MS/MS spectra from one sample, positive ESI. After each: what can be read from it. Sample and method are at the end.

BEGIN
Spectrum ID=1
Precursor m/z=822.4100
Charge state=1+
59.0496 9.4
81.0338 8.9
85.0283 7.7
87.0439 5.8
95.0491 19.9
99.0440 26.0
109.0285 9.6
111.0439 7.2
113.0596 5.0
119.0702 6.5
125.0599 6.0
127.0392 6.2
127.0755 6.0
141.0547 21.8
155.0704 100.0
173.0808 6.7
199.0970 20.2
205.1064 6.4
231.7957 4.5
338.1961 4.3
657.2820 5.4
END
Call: Best ion formula, uncertain: C38H64NO18+. Estimated probability 0.51. Elutes at 5.4 min.
Peak formulas, by exact mass: 59.0496 C3H7O+; 81.0338 C5H5O+; 85.0283 C4H5O2+; 87.0439 C4H7O2+; 95.0491 C6H7O+; 99.0440 C5H7O2+; 109.0285 C6H5O2+; 111.0439 C6H7O2+; 113.0596 C6H9O2+; 119.0702 C5H11O3+; 125.0599 C7H9O2+; 127.0392 C6H7O3+; 127.0755 C7H11O2+; 141.0547 C7H9O3+; 155.0704 C8H11O3+; 173.0808 C8H13O4+; 199.0970 C10H15O4+; 205.1064 C9H17O5+; 338.1961 C18H28NO5+

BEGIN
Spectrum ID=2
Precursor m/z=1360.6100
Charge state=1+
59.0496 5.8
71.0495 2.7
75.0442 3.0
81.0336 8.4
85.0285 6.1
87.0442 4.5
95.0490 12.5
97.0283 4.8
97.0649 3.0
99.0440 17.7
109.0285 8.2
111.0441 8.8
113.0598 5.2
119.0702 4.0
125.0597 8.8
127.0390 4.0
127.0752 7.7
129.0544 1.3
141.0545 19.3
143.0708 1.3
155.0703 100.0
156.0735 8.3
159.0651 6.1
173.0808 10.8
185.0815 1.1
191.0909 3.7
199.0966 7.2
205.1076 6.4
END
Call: Fragments with one fitting formula: 155.0703 C8H11O3+, 125.0597 C7H9O2+, 113.0598 C6H9O2+, 111.0441 C6H7O2+, 109.0285 C6H5O2+, 85.0285 C4H5O2+, 81.0336 C5H5O+, 59.0496 C3H7O+. Elutes at 5.4 min.

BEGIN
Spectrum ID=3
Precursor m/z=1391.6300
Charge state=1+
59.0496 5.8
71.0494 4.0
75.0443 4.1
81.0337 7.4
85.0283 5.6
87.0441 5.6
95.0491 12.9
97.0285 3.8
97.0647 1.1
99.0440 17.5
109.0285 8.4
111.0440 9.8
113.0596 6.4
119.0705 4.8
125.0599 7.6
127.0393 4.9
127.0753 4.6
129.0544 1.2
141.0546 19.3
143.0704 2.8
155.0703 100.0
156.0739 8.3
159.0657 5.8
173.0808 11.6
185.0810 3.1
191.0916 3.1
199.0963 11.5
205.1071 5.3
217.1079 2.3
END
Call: Fragments with one fitting formula: 155.0703 C8H11O3+, 141.0546 C7H9O3+, 125.0599 C7H9O2+, 109.0285 C6H5O2+, 87.0441 C4H7O2+, 85.0283 C4H5O2+, 81.0337 C5H5O+, 59.0496 C3H7O+. Elutes at 5.4 min.

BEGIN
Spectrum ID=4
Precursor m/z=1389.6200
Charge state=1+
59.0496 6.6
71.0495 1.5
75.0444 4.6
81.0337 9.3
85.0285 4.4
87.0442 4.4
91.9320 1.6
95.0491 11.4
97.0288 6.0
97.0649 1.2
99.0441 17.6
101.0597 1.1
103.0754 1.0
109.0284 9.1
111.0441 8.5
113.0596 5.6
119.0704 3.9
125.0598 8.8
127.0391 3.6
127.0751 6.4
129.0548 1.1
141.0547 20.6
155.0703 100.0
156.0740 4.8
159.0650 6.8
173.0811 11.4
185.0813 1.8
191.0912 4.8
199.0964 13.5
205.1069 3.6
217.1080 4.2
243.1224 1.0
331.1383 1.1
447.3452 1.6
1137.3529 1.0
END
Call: Fragments with one fitting formula: 155.0703 C8H11O3+, 141.0547 C7H9O3+, 125.0598 C7H9O2+, 111.0441 C6H7O2+, 99.0441 C5H7O2+, 97.0288 C5H5O2+, 95.0491 C6H7O+, 81.0337 C5H5O+, 59.0496 C3H7O+. Elutes at 5.5 min.

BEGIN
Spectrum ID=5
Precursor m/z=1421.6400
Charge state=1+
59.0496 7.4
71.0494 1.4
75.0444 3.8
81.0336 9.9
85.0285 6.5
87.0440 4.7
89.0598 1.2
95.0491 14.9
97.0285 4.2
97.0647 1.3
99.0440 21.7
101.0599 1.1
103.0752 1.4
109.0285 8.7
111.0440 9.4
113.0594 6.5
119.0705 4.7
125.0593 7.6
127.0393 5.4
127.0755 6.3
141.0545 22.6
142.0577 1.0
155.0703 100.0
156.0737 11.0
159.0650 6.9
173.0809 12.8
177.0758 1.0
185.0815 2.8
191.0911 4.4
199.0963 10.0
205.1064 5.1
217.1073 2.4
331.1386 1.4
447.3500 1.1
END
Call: Fragments with one fitting formula: 155.0703 C8H11O3+, 127.0755 C7H11O2+, 127.0393 C6H7O3+, 109.0285 C6H5O2+, 85.0285 C4H5O2+, 81.0336 C5H5O+, 59.0496 C3H7O+. Elutes at 5.5 min.

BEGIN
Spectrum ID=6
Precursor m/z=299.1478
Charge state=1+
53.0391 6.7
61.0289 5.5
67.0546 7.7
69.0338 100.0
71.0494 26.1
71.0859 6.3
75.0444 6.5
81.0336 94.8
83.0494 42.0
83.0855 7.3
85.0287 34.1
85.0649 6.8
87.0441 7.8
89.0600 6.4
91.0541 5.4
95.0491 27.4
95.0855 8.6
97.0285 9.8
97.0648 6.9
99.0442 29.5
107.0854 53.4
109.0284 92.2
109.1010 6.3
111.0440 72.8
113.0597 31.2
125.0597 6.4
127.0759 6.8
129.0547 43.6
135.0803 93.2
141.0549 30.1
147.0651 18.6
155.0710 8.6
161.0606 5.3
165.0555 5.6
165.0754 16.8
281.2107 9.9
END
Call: Best ion formula, uncertain: C15H23O6+. Estimated probability 0.74. Elutes at 5.5 min.
Peak formulas, by exact mass: 53.0391 C4H5+; 61.0289 C2H5O2+; 67.0546 C5H7+; 69.0338 C4H5O+; 71.0494 C4H7O+; 71.0859 C5H11+; 75.0444 C3H7O2+; 81.0336 C5H5O+; 83.0494 C5H7O+; 83.0855 C6H11+; 85.0287 C4H5O2+; 85.0649 C5H9O+; 87.0441 C4H7O2+; 89.0600 C4H9O2+; 91.0541 C7H7+; 95.0491 C6H7O+; 95.0855 C7H11+; 97.0285 C5H5O2+; 97.0648 C6H9O+; 99.0442 C5H7O2+; 107.0854 C8H11+; 109.0284 C6H5O2+; 109.1010 C8H13+; 111.0440 C6H7O2+; 113.0597 C6H9O2+; 125.0597 C7H9O2+; 127.0759 C7H11O2+; 129.0547 C6H9O3+; 135.0803 C9H11O+; 141.0549 C7H9O3+; 147.0651 C6H11O4+; 155.0710 C8H11O3+; 161.0606 C10H9O2+; 165.0555 C9H9O3+; 165.0754 C6H13O5+

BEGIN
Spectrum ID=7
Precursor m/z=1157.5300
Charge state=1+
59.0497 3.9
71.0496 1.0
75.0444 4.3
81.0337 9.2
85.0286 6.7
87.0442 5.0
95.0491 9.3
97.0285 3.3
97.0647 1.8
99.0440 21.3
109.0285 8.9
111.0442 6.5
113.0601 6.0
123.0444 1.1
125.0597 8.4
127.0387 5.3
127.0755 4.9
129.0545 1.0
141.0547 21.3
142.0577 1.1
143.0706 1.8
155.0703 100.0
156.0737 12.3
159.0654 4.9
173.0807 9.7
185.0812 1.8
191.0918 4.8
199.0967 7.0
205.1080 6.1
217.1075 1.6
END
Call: Fragments with one fitting formula: 155.0703 C8H11O3+, 141.0547 C7H9O3+, 113.0601 C6H9O2+, 111.0442 C6H7O2+, 109.0285 C6H5O2+, 95.0491 C6H7O+, 85.0286 C4H5O2+, 81.0337 C5H5O+. Elutes at 5.5 min.

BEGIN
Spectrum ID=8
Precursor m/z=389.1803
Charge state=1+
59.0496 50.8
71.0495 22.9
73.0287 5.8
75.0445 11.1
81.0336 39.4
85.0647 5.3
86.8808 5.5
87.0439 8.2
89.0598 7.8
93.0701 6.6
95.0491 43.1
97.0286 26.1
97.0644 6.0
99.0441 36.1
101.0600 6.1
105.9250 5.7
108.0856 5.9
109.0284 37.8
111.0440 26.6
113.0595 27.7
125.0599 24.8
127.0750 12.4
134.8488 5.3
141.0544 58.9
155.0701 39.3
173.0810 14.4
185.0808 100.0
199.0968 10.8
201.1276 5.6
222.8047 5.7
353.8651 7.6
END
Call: Best ion formula, uncertain: C18H29O9+. This spectrum alone may not be enough to confirm it. Estimated probability 0.54. Elutes at 5.5 min.
Chance of each structure for C18H28O9 [M+H]+: 1,4,7,14,17-pentaoxacyclotricosane-8,13,18,23-tetrone, O=C1CCCCC(=O)OCCOC(=O)CCCCC(=O)OCCOCCO1: 0.12; something else: 0.88
Peak formulas, by exact mass: 59.0496 C3H7O+; 71.0495 C4H7O+; 73.0287 C3H5O2+; 75.0445 C3H7O2+; 81.0336 C5H5O+; 85.0647 C5H9O+; 87.0439 C4H7O2+; 89.0598 C4H9O2+; 93.0701 C7H9+; 95.0491 C6H7O+; 97.0286 C5H5O2+; 97.0644 C6H9O+; 99.0441 C5H7O2+; 101.0600 C5H9O2+; 109.0284 C6H5O2+; 111.0440 C6H7O2+; 113.0595 C6H9O2+; 125.0599 C7H9O2+; 127.0750 C7H11O2+; 141.0544 C7H9O3+; 155.0701 C8H11O3+; 173.0810 C8H13O4+; 185.0808 C9H13O4+; 199.0968 C10H15O4+; 201.1276 C14H17O+

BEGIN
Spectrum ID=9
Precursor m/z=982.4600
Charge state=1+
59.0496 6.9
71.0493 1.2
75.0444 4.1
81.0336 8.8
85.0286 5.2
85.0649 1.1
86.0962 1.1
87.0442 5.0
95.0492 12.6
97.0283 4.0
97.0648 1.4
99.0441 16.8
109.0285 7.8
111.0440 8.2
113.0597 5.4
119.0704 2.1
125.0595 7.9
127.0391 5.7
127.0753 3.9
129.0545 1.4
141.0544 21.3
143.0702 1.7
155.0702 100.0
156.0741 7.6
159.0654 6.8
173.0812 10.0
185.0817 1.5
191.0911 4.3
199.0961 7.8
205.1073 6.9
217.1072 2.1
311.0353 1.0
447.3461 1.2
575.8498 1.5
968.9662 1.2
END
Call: Fragments with one fitting formula: 127.0391 C6H7O3+, 113.0597 C6H9O2+, 109.0285 C6H5O2+, 99.0441 C5H7O2+, 95.0492 C6H7O+, 85.0286 C4H5O2+, 81.0336 C5H5O+, 59.0496 C3H7O+. Elutes at 5.5 min.

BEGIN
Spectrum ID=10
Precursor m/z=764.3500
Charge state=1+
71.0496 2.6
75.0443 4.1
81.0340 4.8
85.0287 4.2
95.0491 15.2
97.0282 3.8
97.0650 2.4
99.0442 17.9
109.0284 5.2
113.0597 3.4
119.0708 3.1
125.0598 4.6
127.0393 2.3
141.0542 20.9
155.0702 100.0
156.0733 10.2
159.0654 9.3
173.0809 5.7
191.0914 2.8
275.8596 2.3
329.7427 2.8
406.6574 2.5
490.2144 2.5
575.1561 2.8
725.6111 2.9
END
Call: Likely formula C31H54O20 ([M+NH4]+, ion C31H58NO20+). Estimated probability 0.84. Elutes at 5.5 min.
Peak formulas, by exact mass: 75.0443 C3H7O2+; 81.0340 C5H5O+; 85.0287 C4H5O2+; 95.0491 C6H7O+; 99.0442 C5H7O2+; 109.0284 C6H5O2+; 125.0598 C7H9O2+; 141.0542 C7H9O3+; 155.0702 C8H11O3+; 159.0654 C7H11O4+; 173.0809 C8H13O4+

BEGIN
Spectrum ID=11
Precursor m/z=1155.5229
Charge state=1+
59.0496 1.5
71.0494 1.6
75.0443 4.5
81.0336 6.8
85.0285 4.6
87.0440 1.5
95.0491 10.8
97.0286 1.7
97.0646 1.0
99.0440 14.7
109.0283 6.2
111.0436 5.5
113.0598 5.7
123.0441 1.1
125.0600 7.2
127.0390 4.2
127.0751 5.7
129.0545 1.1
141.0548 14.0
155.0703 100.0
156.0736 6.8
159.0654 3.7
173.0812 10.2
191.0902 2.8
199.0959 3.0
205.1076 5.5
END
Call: Fragments with one fitting formula: 155.0703 C8H11O3+, 141.0548 C7H9O3+, 125.0600 C7H9O2+, 113.0598 C6H9O2+, 81.0336 C5H5O+. Elutes at 5.6 min.

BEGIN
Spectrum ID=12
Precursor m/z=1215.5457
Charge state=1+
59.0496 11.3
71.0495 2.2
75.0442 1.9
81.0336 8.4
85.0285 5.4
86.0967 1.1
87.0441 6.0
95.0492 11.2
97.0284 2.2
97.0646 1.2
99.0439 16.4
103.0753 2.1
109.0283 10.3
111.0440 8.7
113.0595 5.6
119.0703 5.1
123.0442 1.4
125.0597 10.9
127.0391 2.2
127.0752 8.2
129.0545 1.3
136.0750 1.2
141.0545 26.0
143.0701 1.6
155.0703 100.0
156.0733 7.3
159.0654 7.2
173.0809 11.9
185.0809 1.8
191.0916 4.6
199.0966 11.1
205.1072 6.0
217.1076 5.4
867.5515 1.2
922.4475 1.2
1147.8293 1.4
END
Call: Fragments with one fitting formula: 155.0703 C8H11O3+, 119.0703 C5H11O3+, 95.0492 C6H7O+, 87.0441 C4H7O2+, 85.0285 C4H5O2+, 81.0336 C5H5O+, 59.0496 C3H7O+. Elutes at 5.6 min.

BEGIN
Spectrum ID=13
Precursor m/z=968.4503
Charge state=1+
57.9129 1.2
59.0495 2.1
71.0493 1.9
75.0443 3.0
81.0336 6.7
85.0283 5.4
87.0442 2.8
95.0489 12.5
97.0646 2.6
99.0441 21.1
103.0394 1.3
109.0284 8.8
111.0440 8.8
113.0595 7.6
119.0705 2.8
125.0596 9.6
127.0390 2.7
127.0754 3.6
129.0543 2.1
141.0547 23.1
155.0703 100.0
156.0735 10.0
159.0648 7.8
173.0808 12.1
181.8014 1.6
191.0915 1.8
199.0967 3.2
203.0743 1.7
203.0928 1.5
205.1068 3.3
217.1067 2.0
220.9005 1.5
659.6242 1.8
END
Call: Fragments with one fitting formula: 155.0703 C8H11O3+, 141.0547 C7H9O3+, 109.0284 C6H5O2+, 99.0441 C5H7O2+, 85.0283 C4H5O2+, 81.0336 C5H5O+. Elutes at 5.6 min.

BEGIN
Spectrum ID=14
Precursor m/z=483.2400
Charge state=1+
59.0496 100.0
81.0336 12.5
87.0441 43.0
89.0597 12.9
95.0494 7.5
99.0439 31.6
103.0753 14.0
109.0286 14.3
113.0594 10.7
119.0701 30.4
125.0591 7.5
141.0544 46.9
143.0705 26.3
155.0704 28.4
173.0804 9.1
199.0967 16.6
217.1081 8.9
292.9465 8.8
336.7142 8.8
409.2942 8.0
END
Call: Tentative formulas, best first: C25H39O7S+, score 0.55. Top candidate: [M+H]+ of C25H38O7S. Under C25H39O7S+: fragment formulas: 217.1081 C10H17O5+, 199.0967 C10H15O4+, 173.0804 C8H13O4+, 155.0704 C8H11O3+, 143.0705 C7H11O3+, 141.0544 C7H9O3+, 125.0591 C7H9O2+, 119.0701 C5H11O3+, 113.0594 C6H9O2+, 109.0286 C6H5O2+, 103.0753 C5H11O2+, 99.0439 C5H7O2+, 95.0494 C6H7O+, 87.0441 C4H7O2+, 81.0336 C5H5O+, 59.0496 C3H7O+. Elutes at 5.6 min.

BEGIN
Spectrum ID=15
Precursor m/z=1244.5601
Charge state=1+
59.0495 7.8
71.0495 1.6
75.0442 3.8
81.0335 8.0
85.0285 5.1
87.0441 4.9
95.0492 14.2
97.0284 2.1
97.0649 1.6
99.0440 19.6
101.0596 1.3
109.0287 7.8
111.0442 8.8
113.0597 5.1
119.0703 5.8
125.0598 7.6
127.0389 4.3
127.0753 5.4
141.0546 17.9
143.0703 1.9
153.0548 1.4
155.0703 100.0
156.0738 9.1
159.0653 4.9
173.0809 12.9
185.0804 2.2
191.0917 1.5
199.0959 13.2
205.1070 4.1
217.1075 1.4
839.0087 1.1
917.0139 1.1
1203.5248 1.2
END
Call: Fragments with one fitting formula: 155.0703 C8H11O3+, 125.0598 C7H9O2+, 119.0703 C5H11O3+, 111.0442 C6H7O2+, 109.0287 C6H5O2+, 95.0492 C6H7O+, 85.0285 C4H5O2+, 81.0335 C5H5O+, 59.0495 C3H7O+. Elutes at 5.6 min.

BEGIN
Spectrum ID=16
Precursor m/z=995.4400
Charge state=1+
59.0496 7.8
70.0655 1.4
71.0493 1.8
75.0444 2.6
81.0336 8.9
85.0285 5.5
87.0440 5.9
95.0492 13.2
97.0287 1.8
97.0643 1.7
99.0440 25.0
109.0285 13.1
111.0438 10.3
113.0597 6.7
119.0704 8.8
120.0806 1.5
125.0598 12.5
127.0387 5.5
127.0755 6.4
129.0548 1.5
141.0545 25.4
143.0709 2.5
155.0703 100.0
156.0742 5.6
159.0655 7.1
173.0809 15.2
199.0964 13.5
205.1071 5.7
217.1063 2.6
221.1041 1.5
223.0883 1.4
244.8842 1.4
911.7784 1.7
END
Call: Fragments with one fitting formula: 155.0703 C8H11O3+, 127.0755 C7H11O2+, 125.0598 C7H9O2+, 119.0704 C5H11O3+, 109.0285 C6H5O2+, 95.0492 C6H7O+, 87.0440 C4H7O2+, 85.0285 C4H5O2+, 81.0336 C5H5O+, 59.0496 C3H7O+. Elutes at 5.6 min.

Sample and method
Source: Homo sapiens
Instrument: Q Exactive
Preparation in this study: C18 reversed-phase UHPLC, positive mode, Thermo Q-Exactive; 5 µL injection.
Time: 12:00
Method: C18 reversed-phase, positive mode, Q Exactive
Data set: SEED - - part 1 Jan 2018
MassIVE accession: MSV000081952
